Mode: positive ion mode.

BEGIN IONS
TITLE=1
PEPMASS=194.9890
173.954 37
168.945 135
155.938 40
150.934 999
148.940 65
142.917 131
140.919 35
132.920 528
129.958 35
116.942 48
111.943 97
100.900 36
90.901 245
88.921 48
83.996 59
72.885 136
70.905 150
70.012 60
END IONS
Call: Likely inorganic or metal-containing ion. Elutes at 2.0 min.

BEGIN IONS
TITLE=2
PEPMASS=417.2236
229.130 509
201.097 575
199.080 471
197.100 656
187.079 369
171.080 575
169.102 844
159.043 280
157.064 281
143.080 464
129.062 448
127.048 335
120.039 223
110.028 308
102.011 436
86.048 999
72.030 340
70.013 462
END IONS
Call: Low-mass fragments fit 169.102 C13H13+. Elutes at 2.4 min.

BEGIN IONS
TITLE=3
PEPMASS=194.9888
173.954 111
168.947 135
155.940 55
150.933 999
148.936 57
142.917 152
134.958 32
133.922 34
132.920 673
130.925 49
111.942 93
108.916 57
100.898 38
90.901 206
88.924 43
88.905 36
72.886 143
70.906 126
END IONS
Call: Likely inorganic or metal-containing ion. Elutes at 0.2 min.

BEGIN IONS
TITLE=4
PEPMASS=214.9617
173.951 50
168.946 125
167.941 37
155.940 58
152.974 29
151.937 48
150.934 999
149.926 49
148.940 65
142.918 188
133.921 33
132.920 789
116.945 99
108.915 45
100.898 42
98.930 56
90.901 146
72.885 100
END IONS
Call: Likely inorganic or metal-containing ion. Elutes at 0.2 min.

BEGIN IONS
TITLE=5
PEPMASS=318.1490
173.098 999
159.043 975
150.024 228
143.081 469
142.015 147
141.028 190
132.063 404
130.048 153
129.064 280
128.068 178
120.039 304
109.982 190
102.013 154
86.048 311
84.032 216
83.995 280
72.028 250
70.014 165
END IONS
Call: Low-mass fragments fit 141.028 C5H5N2O3+. Elutes at 1.1 min.

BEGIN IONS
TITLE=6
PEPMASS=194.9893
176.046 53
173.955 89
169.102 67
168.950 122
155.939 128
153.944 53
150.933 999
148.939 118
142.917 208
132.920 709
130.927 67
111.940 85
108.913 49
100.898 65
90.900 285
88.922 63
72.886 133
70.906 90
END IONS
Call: Likely inorganic or metal-containing ion. Elutes at 1.3 min.

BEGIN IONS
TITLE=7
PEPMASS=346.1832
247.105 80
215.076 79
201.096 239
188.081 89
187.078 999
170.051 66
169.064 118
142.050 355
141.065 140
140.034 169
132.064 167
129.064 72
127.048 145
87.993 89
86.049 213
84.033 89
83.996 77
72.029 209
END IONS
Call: Low-mass fragments fit 142.050 C6H8NO3+, 140.034 C6H6NO3+. Elutes at 2.5 min.

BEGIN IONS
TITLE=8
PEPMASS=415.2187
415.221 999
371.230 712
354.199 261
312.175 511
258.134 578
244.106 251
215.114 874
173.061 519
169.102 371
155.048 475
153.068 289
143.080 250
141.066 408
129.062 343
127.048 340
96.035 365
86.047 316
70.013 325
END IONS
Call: Losses from the precursor: CO2 to 371.230. Low-mass fragments fit 169.102 C13H13+. Elutes at 1.6 min.

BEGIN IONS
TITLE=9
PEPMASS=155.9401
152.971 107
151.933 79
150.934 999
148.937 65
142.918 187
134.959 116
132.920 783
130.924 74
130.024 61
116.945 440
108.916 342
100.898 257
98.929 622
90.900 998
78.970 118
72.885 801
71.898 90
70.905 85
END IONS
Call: Likely inorganic or metal-containing ion. Elutes at 0.0 min.

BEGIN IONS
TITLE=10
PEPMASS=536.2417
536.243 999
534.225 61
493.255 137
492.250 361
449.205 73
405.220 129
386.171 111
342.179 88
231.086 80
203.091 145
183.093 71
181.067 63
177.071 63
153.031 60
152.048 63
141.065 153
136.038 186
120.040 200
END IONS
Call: Losses from the precursor: CO2 to 492.250. Ranked ion formulas (unconfirmed): C29H34N3O7+ 0.30. Elutes at 1.6 min.

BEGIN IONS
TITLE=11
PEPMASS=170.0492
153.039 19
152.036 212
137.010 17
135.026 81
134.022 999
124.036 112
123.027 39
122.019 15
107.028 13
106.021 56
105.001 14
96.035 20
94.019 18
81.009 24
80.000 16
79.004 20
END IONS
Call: Probably not a sample metabolite as such: calcium adduct ion, CaC6H12NO2+. Elutes at 0.3 min.

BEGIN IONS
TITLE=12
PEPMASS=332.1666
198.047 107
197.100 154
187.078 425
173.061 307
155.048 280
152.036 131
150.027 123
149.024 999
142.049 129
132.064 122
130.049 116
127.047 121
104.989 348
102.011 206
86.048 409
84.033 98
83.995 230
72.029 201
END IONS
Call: Low-mass fragments fit 132.064 C5H10NO3+. Elutes at 1.2 min.

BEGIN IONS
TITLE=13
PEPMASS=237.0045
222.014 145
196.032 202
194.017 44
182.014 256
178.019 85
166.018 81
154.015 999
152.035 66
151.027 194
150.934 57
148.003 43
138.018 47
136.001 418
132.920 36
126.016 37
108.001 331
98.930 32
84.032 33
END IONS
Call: Likely inorganic or metal-containing ion. This scan alone may not settle the call. Elutes at 0.2 min.

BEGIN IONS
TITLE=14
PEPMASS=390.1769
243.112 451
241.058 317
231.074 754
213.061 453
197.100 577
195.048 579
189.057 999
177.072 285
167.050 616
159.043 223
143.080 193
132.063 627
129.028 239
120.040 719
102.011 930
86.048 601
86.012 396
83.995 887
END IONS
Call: No confident match or formula. Elutes at 1.2 min.

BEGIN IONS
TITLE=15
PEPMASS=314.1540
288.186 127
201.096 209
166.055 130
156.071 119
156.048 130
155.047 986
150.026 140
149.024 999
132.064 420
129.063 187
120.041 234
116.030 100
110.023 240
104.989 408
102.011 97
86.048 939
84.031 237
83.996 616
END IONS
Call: Low-mass fragments fit 132.064 C5H10NO3+. Ranked ion formulas (unconfirmed): C14H24N3O3S+ 0.18. Elutes at 2.5 min.

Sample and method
MS platform: impact HD
Run type: medium control
Medium: DSMZ medium 1
Setting: growth temperature 28 C
Extract: water
Project: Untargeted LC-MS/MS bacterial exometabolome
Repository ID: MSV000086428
